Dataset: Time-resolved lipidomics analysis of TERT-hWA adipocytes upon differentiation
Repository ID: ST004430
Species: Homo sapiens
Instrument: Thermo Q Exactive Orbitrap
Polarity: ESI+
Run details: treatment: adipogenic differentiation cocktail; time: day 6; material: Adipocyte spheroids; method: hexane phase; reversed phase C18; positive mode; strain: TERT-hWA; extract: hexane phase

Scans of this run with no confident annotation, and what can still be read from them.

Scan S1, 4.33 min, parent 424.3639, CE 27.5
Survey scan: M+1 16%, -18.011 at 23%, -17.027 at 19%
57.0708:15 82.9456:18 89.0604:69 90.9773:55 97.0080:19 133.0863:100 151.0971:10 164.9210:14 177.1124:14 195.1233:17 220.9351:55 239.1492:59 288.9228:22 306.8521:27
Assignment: Tentatively Laureth-5, CCCCCCCCCCCCOCCOCCOCCOCCOCCO or a related isomer (C22H46O6, [M+NH4]+). Likely class: Organooxygen compounds. Confidence 0.59.
Peaks: 239.1492 C10H23O6+; 195.1233 C8H19O5+; 151.0971 C6H15O4+; 57.0708 C4H9+
Possible structures for C22H46O6 [M+NH4]+ (probability): Laureth-5, CCCCCCCCCCCCOCCOCCOCCOCCOCCO 0.59; CCCCCCCCCCC(C)OCCOCCOCCOCCOCCO 0.11; not listed 0.30

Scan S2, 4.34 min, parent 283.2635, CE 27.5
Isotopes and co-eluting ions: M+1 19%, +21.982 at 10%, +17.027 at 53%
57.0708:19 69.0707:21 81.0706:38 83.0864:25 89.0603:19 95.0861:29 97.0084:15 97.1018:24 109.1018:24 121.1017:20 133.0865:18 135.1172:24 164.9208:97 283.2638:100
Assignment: Ion C18H35O2+, likely [M+H]+ of C18H34O2; structure open. Confidence 0.90.
Peaks: 283.2638 C18H35O2+ (precursor); 135.1172 C10H15+; 121.1017 C9H13+; 109.1018 C8H13+; 97.1018 C7H13+; 95.0861 C7H11+; 83.0864 C6H11+; 81.0706 C6H9+; 69.0707 C5H9+; 57.0708 C4H9+

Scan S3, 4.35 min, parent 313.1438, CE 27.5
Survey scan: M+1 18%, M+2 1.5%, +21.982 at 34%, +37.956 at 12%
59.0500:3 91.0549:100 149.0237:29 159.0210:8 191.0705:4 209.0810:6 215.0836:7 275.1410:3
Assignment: Likely Benzyl butyl phthalate, CCCCOC(=O)c1ccccc1C(=O)OCc1ccccc1 or a close isomer (C19H20O4, [M+H]+). Likely class: Benzene and substituted derivatives. Confidence 0.83.
Peaks: 209.0810 C11H13O4+; 149.0237 C8H5O3+; 91.0549 C7H7+
Possible structures for C19H20O4 [M+H]+ (probability): Benzyl butyl phthalate, CCCCOC(=O)c1ccccc1C(=O)OCc1ccccc1 0.83; not listed 0.17

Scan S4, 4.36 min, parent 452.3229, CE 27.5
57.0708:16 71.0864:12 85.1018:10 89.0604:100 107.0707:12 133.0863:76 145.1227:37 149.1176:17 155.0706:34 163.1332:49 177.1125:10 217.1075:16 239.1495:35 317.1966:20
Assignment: [M+NH4]+ of C22H42O8, probably Bis[2-(2-butoxyethoxy)ethyl] hexandioate, CCCCOCCOCCOC(=O)CCCCC(=O)OCCOCCOCCCC. Confidence 0.72. The spectrum may be mixed.
Peaks: 239.1495 C10H23O6+; 217.1075 C10H17O5+; 177.1125 C8H17O4+; 163.1332 C8H19O3+ (piece *OCCOCCOCCCC); 155.0706 C8H11O3+; 149.1176 C7H17O3+; 145.1227 C8H17O2+ (piece *CCOCCOCCCC); 133.0863 C6H13O3+; 107.0707 C4H11O3+; 89.0604 C4H9O2+; 85.1018 C6H13+; 71.0864 C5H11+; 57.0708 C4H9+ (piece *CCCC)
Possible structures for C22H42O8 [M+NH4]+ (probability): Bis[2-(2-butoxyethoxy)ethyl] hexandioate, CCCCOCCOCCOC(=O)CCCCC(=O)OCCOCCOCCCC 0.72; not listed 0.28

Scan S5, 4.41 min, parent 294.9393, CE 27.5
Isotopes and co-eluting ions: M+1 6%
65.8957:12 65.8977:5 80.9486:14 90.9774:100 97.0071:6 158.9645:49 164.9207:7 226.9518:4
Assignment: Reads as inorganic or metal-containing ion. Confidence 0.80.

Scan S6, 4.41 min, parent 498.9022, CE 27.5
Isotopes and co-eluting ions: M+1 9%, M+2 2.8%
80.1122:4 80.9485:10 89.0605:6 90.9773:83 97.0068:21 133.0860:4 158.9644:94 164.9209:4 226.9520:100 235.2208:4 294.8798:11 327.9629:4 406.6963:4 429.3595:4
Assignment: Reads as salt cluster ion (C7H3O10F6Na6+). Confidence 0.96.

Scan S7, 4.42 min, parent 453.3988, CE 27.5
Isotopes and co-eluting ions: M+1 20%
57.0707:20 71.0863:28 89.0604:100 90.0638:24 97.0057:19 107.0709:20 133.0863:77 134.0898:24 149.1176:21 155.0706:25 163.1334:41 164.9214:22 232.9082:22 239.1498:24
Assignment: Ion C24H54NO6+, likely [M+NH4]+ of C24H50O6; structure open. The selected precursor is its M+1 isotope peak. Confidence 0.75.

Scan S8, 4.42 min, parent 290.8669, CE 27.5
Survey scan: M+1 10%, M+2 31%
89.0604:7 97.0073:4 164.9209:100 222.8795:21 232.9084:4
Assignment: Reads as inorganic or metal-containing ion. Confidence 0.80.

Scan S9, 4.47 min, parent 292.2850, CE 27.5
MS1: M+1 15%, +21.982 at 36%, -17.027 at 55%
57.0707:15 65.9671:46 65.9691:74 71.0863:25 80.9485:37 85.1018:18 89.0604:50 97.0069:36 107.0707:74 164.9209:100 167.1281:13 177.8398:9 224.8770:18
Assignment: Ion formula probably C16H38NO3+. Much of the strong signal is not assigned to this ion.

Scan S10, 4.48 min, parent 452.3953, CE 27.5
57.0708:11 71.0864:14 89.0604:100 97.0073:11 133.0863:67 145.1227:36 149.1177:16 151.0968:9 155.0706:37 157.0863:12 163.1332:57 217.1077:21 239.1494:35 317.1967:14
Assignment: Ion C24H54NO6+, likely [M+NH4]+ of C24H50O6; structure open. Confidence 0.79. The spectrum may be mixed.
Peaks: 239.1494 C10H23O6+; 163.1332 C8H19O3+; 157.0863 C8H13O3+; 155.0706 C8H11O3+; 151.0968 C6H15O4+; 149.1177 C7H17O3+; 145.1227 C8H17O2+; 71.0864 C5H11+; 57.0708 C4H9+
Possible structures for C24H50O6 [M+NH4]+ (probability): CCCCCCCCCCCCCCOCCOCCOCCOCCOCCO 0.20; CCCCCCCCCCOCCOCCOCCOCCOCCOCCCC 0.09; not listed 0.71

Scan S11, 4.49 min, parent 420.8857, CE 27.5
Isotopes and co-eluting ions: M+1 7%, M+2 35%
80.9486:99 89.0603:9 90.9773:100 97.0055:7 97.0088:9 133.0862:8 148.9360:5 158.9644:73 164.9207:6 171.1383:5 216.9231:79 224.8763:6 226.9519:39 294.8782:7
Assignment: Reads as inorganic or metal-containing ion. Confidence 0.80.

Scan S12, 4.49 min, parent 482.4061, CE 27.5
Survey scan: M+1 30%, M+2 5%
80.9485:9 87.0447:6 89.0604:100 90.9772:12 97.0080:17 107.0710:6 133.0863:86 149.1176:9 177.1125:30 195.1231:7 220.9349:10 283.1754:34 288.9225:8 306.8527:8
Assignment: Ion C25H56NO7+, likely [M+NH4]+ of C25H52O7; structure open. Confidence 0.88.
Peaks: 283.1754 C12H27O7+; 195.1231 C8H19O5+; 149.1176 C7H17O3+; 107.0710 C4H11O3+; 87.0447 C4H7O2+
Possible structures for C25H52O7 [M+NH4]+ (probability): CCCCCCCCCCCCCOCCOCCOCCOCCOCCOCCO 0.27; CCCCCCCCCCCC(C)OCCOCCOCCOCCOCCOCCO (in silico) 0.08; not listed 0.65

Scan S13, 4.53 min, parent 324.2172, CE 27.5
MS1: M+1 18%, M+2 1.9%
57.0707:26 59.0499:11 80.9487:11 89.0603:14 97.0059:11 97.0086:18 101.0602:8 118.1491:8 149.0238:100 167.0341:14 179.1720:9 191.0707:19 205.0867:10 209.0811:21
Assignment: Ion C18H30NO4+, likely [M+NH4]+ of C18H26O4; structure open. Likely class: Benzene and substituted derivatives. Confidence 0.90.
Peaks: 209.0811 C11H13O4+; 167.0341 C8H7O4+; 149.0238 C8H5O3+; 101.0602 C5H9O2+; 59.0499 C3H7O+; 57.0707 C4H9+

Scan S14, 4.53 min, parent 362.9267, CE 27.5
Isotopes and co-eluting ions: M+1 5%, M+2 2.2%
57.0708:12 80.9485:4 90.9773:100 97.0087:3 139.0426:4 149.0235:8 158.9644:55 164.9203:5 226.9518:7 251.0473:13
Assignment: Reads as salt cluster ion (C5H5O10Na6+). Confidence 0.94.

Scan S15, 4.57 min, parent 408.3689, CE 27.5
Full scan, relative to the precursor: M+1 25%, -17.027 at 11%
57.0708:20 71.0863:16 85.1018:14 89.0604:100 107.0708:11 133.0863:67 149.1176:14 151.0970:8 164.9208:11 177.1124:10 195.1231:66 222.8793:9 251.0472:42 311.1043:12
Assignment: Ion formula probably C22H50NO5+. Confidence 0.64.
Peaks: 195.1231 C8H19O5+; 151.0970 C6H15O4+; 149.1176 C7H17O3+; 107.0708 C4H11O3+; 85.1018 C6H13+; 71.0863 C5H11+; 57.0708 C4H9+
Possible structures for C22H46O5 [M+NH4]+ (probability): 2-[2-[2-(2-tetradecoxyethoxy)ethoxy]ethoxy]ethanol, CCCCCCCCCCCCCCOCCOCCOCCOCCO 0.39; CCCCCCCCCCCCC(C)OCCOCCOCCOCCO (in silico) 0.03; not listed 0.58

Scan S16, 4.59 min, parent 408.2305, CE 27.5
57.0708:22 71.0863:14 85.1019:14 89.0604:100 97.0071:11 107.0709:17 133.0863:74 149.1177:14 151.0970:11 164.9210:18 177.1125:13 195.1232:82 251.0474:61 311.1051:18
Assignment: Fragments with one fitting formula: 151.0970 C6H15O4+, 149.1177 C7H17O3+, 133.0863 C6H13O3+, 107.0709 C4H11O3+, 89.0604 C4H9O2+, 85.1019 C6H13+, 71.0863 C5H11+. Commonly read as 133.0863 (polyethylene glycol unit), 89.0604 (polyethylene glycol unit), though other structures fit. Formula: undetermined. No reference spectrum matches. The spectrum may be mixed.

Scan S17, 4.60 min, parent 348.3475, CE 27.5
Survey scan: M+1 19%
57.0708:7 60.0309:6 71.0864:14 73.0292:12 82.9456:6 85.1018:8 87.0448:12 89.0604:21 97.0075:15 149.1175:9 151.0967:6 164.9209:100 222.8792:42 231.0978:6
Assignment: Ion formula probably C20H46NO3+. This spectrum alone may not be enough to confirm it. Much of the strong signal is not assigned to this ion.

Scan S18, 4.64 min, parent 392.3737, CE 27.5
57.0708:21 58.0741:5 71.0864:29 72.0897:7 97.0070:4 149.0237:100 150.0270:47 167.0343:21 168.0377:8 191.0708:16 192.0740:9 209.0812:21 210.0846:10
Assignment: Ion formula probably C22H50NO4+. The spectrum may be mixed.

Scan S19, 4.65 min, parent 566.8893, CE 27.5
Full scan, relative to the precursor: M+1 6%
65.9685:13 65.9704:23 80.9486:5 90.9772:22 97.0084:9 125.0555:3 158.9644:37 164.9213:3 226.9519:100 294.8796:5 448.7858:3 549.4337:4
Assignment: Reads as inorganic or metal-containing ion. Confidence 0.80.

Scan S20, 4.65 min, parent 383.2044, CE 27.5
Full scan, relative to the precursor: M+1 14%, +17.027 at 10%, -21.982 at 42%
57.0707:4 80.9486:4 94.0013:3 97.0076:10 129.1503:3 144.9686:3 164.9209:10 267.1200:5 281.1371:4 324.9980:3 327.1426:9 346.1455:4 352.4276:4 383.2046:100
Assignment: Ion formula probably C18H32NaO7+.

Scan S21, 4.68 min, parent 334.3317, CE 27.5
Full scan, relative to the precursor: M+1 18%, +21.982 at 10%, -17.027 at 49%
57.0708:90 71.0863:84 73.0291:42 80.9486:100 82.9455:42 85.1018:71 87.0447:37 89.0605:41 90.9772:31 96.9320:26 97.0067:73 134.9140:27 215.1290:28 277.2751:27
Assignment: Fragments with one fitting formula: 89.0605 C4H9O2+, 87.0447 C4H7O2+, 85.1018 C6H13+, 73.0291 C3H5O2+, 71.0863 C5H11+. Commonly read as 89.0605 (polyethylene glycol unit), though other structures fit. Formula: undetermined. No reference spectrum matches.

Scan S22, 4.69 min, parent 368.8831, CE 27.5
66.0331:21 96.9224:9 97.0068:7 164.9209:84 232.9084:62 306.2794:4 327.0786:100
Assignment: Reads as inorganic or metal-containing ion. Confidence 0.80. The spectrum may be mixed.

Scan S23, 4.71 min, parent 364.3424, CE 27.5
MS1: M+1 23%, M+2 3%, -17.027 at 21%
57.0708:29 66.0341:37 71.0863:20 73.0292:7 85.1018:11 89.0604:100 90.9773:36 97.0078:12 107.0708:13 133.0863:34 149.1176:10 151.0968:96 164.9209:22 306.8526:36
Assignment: Ion formula probably C20H46NO4+. Confidence 0.76.
Peaks: 151.0968 C6H15O4+; 149.1176 C7H17O3+; 107.0708 C4H11O3+; 85.1018 C6H13+; 73.0292 C3H5O2+; 71.0863 C5H11+; 57.0708 C4H9+

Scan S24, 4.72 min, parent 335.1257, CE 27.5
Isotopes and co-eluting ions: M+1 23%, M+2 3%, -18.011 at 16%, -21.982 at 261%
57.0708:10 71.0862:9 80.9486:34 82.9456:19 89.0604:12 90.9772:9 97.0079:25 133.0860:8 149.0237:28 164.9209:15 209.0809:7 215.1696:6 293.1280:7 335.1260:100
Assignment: The ion is C19H20NaO4+. This ion alone may not settle the call.

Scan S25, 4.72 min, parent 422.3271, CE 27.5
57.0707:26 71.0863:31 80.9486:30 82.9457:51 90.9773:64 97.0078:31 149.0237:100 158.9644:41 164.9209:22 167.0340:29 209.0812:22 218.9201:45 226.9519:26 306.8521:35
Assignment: Ion C25H44NO4+, likely [M+NH4]+ of C25H40O4; structure open. Much of the strong signal is not assigned to this ion. The spectrum may be mixed.

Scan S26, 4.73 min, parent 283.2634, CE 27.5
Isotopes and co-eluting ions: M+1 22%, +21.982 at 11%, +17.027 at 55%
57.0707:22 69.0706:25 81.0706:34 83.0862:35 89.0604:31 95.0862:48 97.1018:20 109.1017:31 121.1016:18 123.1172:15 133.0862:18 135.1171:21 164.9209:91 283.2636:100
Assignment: Ion C18H35O2+, likely [M+H]+ of C18H34O2; structure open. Confidence 0.91.
Peaks: 283.2636 C18H35O2+ (precursor); 135.1171 C10H15+; 123.1172 C9H15+; 121.1016 C9H13+; 109.1017 C8H13+; 97.1018 C7H13+; 95.0862 C7H11+; 83.0862 C6H11+; 81.0706 C6H9+; 69.0706 C5H9+; 57.0707 C4H9+

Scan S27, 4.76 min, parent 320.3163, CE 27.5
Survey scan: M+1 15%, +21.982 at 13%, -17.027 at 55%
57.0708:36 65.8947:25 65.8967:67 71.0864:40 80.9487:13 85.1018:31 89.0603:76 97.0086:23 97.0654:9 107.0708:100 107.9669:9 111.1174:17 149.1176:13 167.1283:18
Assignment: Tentatively 2-(2-tetradecoxyethoxy)ethanol, CCCCCCCCCCCCCCOCCOCCO or a related isomer (C18H38O3, [M+NH4]+). Confidence 0.52.
Peaks: 149.1176 C7H17O3+; 111.1174 C8H15+; 107.0708 C4H11O3+; 97.0654 C6H9O+; 85.1018 C6H13+; 71.0864 C5H11+; 57.0708 C4H9+
Possible structures for C18H38O3 [M+NH4]+ (probability): 2-(2-tetradecoxyethoxy)ethanol, CCCCCCCCCCCCCCOCCOCCO 0.52; not listed 0.48

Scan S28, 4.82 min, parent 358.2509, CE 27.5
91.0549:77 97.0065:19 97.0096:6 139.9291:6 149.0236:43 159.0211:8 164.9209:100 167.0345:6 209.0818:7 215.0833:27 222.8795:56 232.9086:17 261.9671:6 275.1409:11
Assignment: Fragments with one fitting formula: 149.0236 C8H5O3+, 91.0549 C7H7+. Commonly read as 149.0236 (phthalate), 91.0549 (benzyl or tropylium), though other structures fit. Formula: undetermined. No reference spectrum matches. The spectrum may be mixed.

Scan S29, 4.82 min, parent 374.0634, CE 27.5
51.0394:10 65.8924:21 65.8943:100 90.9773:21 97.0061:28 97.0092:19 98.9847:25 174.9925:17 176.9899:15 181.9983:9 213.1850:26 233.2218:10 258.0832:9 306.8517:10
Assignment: Reads as inorganic or metal-containing ion. This scan alone may not settle the call. Confidence 0.78. The spectrum may be mixed.
